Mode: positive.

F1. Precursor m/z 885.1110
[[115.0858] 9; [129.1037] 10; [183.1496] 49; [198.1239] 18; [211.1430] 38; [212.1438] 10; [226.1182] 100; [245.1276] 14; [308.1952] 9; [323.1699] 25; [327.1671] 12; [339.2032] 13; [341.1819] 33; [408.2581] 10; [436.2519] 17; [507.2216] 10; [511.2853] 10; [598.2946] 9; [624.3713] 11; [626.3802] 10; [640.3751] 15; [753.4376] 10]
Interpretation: By mass alone: 115.0858 C5H11N2O+. No formula scored well. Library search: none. Elutes at 5.1 min.

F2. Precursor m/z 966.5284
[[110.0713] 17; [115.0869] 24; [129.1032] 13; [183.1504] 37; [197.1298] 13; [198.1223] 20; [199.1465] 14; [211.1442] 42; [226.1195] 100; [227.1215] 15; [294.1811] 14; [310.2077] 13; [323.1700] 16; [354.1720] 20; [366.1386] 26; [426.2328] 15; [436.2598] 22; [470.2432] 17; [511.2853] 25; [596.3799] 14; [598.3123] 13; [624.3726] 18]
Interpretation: By mass alone: 115.0869 C5H11N2O+. No formula scored well. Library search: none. Elutes at 5.0 min.

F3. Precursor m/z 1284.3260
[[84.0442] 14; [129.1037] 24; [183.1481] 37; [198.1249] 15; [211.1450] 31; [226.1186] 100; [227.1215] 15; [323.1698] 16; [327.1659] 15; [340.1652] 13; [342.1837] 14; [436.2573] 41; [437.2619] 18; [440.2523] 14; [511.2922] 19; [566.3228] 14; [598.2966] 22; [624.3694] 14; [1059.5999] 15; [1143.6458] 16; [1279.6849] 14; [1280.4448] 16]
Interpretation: By mass alone: 84.0442 C4H6NO+. No formula scored well. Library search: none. Elutes at 5.1 min.

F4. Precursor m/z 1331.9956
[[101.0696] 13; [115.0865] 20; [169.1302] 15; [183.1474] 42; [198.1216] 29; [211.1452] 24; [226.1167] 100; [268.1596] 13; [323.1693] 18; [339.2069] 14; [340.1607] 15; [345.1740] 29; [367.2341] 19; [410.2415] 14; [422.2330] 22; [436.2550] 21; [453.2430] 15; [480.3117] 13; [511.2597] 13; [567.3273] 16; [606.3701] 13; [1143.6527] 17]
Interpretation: By mass alone: 115.0865 C5H11N2O+. No formula scored well. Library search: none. Elutes at 5.0 min.

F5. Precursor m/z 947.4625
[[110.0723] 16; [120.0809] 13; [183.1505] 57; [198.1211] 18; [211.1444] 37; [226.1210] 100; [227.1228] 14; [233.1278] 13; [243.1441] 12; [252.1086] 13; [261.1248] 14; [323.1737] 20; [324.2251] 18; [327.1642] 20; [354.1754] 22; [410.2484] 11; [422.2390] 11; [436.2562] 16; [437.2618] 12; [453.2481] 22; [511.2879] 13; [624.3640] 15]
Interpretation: By mass alone: 120.0809 C8H10N+. No formula scored well. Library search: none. Elutes at 5.1 min.

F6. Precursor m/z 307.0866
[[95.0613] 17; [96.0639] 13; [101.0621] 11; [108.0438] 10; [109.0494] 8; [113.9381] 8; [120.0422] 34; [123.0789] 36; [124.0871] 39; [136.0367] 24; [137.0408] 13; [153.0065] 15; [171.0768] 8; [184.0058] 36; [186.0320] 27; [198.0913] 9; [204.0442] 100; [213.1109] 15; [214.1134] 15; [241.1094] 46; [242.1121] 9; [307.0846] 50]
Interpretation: [M+H]+ of C13H14N4O3S; best candidate, uncertain: Cc1cc(C)nc(NS(=O)(=O)c2ccc(NC=O)cc2)n1. Class: Benzene and substituted derivatives. Elutes at 2.6 min.
Peaks: m/z 95.0613 C5H7N2+ | m/z 108.0438 C6H6NO+ | m/z 120.0422 C5H4N4+• | m/z 123.0789 C6H9N3+• | m/z 124.0871 C6H10N3+ | m/z 171.0768 C7H11N2O3+ | m/z 184.0058 C7H6NO3S+ | m/z 186.0320 C11H6O3+• | m/z 204.0442 C6H10N3O3S+ | m/z 241.1094 C13H13N4O+ | m/z 307.0846 C13H15N4O3S+ precursor
Candidates for C13H14N4O3S [M+H]+, with the chance of each: Cc1cc(C)nc(NS(=O)(=O)c2ccc(NC=O)cc2)n1, p=0.69 | not listed, p=0.31

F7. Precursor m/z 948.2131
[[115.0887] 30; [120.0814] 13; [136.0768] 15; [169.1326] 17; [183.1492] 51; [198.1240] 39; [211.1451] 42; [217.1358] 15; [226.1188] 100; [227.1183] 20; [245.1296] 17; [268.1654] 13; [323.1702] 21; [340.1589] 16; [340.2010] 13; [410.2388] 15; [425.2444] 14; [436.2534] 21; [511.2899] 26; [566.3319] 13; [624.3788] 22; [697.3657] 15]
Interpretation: By mass alone: 120.0814 C8H10N+. No formula scored well. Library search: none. Elutes at 5.1 min.

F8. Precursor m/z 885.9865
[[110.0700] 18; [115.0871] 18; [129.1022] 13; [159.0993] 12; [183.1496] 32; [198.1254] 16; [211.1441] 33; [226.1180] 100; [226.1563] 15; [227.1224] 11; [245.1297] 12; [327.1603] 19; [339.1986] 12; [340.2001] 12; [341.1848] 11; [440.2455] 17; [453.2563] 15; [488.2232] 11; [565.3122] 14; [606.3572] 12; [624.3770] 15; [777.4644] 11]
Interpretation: By mass alone: 115.0871 C5H11N2O+. No formula scored well. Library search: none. Elutes at 5.0 min.

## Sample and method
Organism: Homo sapiens
MS platform: maXis
Extract: methanol-water (4:1)
Material: breast milk
Method: positive ESI, C18 RP-UPLC, maXis Impact, 5 uL injection
Clinical group: healthy
